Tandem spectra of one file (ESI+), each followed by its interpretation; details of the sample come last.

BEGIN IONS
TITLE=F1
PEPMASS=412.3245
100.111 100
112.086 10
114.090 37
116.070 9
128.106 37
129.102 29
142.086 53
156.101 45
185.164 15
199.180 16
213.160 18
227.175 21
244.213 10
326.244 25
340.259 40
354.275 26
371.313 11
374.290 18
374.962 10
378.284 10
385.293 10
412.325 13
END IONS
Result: Small ions: 116.070 C5H10NO2+, 100.111 C6H14N+. RT = 384 s

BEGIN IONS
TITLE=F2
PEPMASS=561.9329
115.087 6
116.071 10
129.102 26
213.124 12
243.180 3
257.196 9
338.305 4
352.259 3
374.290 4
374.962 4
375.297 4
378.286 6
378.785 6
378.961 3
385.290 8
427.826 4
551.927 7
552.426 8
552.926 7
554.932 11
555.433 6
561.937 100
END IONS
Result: Small ions: 116.071 C5H10NO2+, 115.087 C5H11N2O+. RT = 385 s

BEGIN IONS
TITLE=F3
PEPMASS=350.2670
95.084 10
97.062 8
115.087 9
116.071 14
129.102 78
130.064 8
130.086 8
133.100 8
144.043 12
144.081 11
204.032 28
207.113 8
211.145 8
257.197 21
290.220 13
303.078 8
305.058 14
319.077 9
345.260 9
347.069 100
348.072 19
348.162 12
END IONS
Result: The ion is C21H36NO3+. A better scan would help confirm this. Much of the strong signal is not assigned to this ion. RT = 385 s

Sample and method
Sample origin: Photorhabdus or Xenorhabdus
MS platform: impact
Study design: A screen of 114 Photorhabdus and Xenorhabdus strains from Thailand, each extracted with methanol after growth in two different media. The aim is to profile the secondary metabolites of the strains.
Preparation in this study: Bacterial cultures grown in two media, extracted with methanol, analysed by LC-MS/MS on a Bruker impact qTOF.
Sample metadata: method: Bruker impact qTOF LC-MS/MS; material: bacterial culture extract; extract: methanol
Study: PhotoXeno Thai screen
